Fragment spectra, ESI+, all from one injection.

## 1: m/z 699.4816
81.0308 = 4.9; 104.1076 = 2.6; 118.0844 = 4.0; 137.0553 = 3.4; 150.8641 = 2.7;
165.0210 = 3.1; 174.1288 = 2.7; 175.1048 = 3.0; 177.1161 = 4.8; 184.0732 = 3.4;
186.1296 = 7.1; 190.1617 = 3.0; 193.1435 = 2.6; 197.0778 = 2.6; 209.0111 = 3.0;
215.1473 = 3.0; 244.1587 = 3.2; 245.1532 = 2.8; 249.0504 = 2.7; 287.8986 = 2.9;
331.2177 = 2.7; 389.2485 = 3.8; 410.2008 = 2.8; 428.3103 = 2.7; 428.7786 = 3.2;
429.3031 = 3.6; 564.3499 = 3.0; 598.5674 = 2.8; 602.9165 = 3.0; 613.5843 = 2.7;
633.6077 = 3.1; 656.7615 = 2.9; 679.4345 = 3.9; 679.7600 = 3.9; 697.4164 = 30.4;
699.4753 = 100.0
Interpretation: Small ions: 174.1288 C12H16N+, 104.1076 C5H14NO+. No confident formula. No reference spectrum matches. Retention time: 7.9 min.

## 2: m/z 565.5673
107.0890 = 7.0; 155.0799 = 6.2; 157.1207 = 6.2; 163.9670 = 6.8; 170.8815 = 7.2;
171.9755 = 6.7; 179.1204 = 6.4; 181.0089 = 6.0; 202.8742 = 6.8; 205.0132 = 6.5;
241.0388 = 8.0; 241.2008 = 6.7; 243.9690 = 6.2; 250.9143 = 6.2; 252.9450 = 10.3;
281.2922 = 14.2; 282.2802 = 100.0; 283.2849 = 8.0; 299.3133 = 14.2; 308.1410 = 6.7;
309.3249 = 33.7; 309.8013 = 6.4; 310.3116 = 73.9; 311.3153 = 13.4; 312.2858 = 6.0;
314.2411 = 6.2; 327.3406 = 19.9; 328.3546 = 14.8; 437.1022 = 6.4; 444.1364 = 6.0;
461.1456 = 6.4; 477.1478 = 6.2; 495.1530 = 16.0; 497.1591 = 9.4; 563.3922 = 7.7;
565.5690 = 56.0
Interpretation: [M+H]+ of C36H72N2O2; a weak lead is N-[2-(hexadecanoylamino)ethyl]octadecanamide, CCCCCCCCCCCCCCCCCC(=O)NCCNC(=O)CCCCCCCCCCCCCCC or something close to it. A better scan would help confirm this. Confidence 0.66. Retention time: 7.9 min.
Candidates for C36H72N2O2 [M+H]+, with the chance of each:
66% N-[2-(hexadecanoylamino)ethyl]octadecanamide, CCCCCCCCCCCCCCCCCC(=O)NCCNC(=O)CCCCCCCCCCCCCCC
34% not listed
Fragment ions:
565.5690 precursor
310.3116 C20H40NO+
282.2802 C18H36NO+

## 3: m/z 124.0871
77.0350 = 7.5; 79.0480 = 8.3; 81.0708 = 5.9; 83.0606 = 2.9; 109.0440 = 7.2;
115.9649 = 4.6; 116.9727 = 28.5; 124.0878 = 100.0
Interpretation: Ion formula C6H10N3+; adduct and structure open. A better scan would help confirm this. Retention time: 7.9 min.

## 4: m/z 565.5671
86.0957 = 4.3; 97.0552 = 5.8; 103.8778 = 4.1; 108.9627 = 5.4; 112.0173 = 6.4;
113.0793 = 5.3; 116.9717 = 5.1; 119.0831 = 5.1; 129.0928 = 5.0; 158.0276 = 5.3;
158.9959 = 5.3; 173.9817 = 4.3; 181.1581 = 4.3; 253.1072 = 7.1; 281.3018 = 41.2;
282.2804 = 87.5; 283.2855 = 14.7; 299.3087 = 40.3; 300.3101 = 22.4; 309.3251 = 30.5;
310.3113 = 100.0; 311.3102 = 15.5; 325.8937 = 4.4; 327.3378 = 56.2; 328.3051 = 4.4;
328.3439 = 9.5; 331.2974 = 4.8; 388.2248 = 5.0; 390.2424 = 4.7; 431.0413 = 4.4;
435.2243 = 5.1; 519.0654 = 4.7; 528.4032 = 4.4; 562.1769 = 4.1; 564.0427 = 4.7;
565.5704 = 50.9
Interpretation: Likely formula C36H72N2O2 ([M+H]+, ion C36H73N2O2+). A better scan would help confirm this. Confidence 0.75. Retention time: 8.0 min.
Candidates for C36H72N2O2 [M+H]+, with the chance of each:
22% N-[2-(hexadecanoylamino)ethyl]octadecanamide, CCCCCCCCCCCCCCCCCC(=O)NCCNC(=O)CCCCCCCCCCCCCCC
15% N-[4-(hexadecanoylamino)butyl]hexadecanamide, CCCCCCCCCCCCCCCC(=O)NCCCCNC(=O)CCCCCCCCCCCCCCC
63% not listed
Fragment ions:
565.5704 precursor
327.3378 C20H43N2O+
310.3113 C20H40NO+
282.2804 C18H36NO+
86.0957 C5H12N+

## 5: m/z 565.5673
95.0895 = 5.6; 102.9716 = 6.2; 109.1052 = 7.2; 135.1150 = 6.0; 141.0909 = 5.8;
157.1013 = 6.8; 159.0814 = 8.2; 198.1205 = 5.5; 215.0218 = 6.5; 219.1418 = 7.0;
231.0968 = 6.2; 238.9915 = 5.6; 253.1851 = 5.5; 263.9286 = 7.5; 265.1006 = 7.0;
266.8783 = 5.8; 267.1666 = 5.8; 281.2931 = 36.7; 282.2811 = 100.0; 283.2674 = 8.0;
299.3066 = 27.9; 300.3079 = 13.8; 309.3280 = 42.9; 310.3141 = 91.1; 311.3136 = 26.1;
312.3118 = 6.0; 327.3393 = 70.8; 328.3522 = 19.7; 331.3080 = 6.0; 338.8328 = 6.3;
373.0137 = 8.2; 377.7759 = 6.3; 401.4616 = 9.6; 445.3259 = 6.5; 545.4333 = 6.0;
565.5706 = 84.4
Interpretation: Ion formula C36H73N2O2+; adduct and structure open. A better scan would help confirm this. Retention time: 8.0 min.

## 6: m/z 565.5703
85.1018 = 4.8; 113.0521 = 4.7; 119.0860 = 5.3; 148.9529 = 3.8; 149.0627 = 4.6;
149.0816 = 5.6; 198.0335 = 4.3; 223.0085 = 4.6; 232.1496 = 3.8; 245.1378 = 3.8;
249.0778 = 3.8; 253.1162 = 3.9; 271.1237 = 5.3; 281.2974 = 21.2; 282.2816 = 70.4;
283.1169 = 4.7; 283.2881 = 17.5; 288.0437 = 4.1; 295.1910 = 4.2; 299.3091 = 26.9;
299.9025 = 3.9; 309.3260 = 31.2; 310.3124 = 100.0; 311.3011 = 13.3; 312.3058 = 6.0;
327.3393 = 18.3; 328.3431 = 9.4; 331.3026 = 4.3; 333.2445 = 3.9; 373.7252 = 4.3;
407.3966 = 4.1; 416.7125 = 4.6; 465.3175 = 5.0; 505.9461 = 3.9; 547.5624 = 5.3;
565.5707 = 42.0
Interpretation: Tentative composition C36H73N2O2+. A better scan would help confirm this. Retention time: 8.0 min.

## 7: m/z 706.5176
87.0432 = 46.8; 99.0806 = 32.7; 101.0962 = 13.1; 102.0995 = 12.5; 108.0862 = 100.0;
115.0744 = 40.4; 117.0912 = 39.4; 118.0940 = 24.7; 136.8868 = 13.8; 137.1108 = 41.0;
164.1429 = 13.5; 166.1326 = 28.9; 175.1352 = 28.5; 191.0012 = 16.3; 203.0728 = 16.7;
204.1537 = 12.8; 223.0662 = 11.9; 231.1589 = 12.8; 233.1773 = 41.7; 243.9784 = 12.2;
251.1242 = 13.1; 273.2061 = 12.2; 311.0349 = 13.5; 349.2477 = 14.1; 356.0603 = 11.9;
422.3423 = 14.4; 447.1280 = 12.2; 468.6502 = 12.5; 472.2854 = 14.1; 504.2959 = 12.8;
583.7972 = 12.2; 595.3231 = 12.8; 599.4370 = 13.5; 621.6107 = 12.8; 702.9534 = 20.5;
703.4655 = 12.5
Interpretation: Small ions: 117.0912 C6H13O2+, 101.0962 C6H13O+, 99.0806 C6H11O+. No confident formula. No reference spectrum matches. Retention time: 8.0 min.

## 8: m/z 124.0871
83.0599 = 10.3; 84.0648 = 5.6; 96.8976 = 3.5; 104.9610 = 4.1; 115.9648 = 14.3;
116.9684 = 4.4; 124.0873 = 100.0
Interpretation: Ion formula C6H10N3+; adduct and structure open. A better scan would help confirm this. Retention time: 8.1 min.

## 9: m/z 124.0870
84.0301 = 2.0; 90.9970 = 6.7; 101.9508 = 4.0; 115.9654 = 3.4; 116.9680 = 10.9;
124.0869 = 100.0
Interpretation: Ion formula C6H10N3+; adduct and structure open. A better scan would help confirm this. Retention time: 8.1 min.

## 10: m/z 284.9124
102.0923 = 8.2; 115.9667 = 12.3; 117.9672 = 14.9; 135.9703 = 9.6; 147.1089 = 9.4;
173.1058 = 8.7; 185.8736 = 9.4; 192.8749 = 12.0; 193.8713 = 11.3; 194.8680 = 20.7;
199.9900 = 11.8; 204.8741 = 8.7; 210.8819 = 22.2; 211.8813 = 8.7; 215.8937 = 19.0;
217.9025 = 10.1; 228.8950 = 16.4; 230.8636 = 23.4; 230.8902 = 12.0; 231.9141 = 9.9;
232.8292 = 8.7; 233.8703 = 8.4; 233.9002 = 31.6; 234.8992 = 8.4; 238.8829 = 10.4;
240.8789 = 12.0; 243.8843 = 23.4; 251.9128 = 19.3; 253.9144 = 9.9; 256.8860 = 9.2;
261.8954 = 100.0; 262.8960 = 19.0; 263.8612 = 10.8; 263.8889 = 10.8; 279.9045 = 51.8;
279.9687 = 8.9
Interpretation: Reads as inorganic or metal-containing ion. Confidence 0.65. Retention time: 8.1 min.

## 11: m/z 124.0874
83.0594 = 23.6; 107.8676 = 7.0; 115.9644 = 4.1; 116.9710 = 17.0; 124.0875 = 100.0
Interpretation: Tentative composition C6H10N3+. Retention time: 8.1 min.

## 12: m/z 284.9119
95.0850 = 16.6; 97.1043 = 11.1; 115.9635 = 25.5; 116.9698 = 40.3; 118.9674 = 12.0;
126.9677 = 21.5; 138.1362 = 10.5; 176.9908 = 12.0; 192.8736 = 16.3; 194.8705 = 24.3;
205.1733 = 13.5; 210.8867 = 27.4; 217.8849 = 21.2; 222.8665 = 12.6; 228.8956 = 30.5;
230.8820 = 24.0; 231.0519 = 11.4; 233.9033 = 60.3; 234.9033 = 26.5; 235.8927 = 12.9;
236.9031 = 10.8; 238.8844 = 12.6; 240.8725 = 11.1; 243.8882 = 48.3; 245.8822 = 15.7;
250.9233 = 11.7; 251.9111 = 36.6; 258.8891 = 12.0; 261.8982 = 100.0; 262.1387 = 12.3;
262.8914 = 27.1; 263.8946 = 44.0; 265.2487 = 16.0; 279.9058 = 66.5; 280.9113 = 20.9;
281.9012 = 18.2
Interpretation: Reads as inorganic or metal-containing ion. Confidence 0.65. Retention time: 8.1 min.

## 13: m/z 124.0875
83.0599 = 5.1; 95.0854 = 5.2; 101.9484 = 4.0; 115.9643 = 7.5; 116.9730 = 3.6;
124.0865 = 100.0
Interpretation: Ion formula C6H10N3+; adduct and structure open. A better scan would help confirm this. Retention time: 8.1 min.

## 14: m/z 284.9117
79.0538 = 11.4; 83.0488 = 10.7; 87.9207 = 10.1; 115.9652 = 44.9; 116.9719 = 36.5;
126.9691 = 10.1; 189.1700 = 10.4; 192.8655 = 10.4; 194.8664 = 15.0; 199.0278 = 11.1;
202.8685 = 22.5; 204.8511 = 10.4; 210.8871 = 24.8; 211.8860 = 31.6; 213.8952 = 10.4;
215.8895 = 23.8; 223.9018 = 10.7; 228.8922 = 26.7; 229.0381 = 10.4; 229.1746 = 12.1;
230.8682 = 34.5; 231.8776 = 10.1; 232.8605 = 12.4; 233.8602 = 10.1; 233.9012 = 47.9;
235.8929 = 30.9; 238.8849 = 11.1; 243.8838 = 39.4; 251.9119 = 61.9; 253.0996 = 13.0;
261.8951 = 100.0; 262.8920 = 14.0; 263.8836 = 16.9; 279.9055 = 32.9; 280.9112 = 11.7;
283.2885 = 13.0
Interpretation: Reads as inorganic or metal-containing ion. Confidence 0.65. Retention time: 8.1 min.

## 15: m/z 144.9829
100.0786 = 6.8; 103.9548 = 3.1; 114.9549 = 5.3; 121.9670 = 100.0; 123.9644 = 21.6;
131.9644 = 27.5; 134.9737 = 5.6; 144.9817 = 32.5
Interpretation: Reads as inorganic or metal-containing ion. Confidence 0.80. Retention time: 8.1 min.

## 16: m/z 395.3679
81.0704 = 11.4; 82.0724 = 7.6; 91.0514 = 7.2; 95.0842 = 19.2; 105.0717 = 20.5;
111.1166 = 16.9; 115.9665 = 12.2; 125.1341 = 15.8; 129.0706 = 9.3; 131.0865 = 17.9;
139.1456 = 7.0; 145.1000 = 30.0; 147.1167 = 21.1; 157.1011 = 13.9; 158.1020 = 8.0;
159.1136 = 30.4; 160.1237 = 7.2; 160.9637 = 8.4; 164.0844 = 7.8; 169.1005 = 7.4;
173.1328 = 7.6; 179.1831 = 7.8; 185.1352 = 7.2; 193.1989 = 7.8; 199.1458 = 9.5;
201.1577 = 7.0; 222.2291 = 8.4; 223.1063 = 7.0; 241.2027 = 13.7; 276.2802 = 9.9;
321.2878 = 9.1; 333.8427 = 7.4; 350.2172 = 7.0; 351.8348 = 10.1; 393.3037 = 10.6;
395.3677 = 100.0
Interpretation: Ion formula C29H47+; adduct and structure open. A better scan would help confirm this. Retention time: 8.1 min.

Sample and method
Sample origin: Homo sapiens
Acquired on: maXis
Preparation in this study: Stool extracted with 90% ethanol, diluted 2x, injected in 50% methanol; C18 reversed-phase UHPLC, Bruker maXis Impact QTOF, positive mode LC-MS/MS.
Cesarean delivery: No
Treatment: antibiotic use: Never
Extract: 90% ethanol
Clinical group: rotavirus vaccine responder
Material: stool
Title: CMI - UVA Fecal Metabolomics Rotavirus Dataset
